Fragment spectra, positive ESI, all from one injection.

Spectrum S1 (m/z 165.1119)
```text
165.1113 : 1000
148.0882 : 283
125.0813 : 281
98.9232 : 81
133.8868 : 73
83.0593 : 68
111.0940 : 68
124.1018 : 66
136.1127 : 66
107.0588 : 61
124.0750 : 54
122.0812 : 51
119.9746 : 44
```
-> Fragments with one fitting formula: 122.0812 C4H12NO3+. RT = 876 s

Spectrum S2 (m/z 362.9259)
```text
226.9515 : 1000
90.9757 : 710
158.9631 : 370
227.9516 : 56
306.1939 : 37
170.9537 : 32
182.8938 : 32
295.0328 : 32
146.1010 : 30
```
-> Reads as inorganic or metal-containing ion. Estimated probability 0.80. RT = 875 s

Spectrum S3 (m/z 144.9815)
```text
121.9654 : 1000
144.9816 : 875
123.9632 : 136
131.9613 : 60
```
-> Reads as inorganic or metal-containing ion. Estimated probability 0.80. RT = 874 s

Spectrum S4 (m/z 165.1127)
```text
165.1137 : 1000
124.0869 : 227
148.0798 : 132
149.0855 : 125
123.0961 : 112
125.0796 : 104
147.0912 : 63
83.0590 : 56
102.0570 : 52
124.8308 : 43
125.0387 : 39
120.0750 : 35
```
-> Ion formula C8H13N4+; adduct and structure open. A better scan would help confirm this. RT = 874 s

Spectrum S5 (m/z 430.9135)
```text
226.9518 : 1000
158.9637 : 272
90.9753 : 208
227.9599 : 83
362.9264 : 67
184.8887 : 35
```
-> Reads as inorganic or metal-containing ion. Estimated probability 0.80. RT = 875 s

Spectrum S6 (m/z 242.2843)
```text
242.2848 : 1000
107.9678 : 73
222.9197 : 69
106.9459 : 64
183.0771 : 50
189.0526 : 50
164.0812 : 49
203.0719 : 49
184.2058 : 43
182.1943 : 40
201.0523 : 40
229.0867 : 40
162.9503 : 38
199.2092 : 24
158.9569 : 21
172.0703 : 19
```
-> Tentative composition C16H36N+. RT = 875 s

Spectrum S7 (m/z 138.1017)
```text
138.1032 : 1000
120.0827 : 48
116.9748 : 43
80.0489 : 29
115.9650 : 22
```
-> Ion formula C7H12N3+; adduct and structure open. A better scan would help confirm this. RT = 873 s

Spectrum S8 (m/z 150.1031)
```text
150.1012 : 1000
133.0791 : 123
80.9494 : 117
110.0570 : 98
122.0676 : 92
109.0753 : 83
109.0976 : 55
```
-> Tentative composition C8H12N3+. A better scan would help confirm this. RT = 874 s

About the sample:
Source: Citrus sinensis
MS platform: maXis 4G
Preparation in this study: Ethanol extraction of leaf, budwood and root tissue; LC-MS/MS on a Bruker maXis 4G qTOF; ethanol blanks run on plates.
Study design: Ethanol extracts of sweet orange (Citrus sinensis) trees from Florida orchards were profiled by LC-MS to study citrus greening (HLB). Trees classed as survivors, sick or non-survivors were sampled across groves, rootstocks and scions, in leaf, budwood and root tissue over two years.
Strain: Ruby Red scion
Material: Roots
Genotype: rootstock 897 (Cleo x Flying Dragon Trifoliate)
Extract: ethanol
Health: Survivor
Setting: orchard grove
Disease rating: 2
Title: UCR citrus survivor study orchard samples 2016 2017
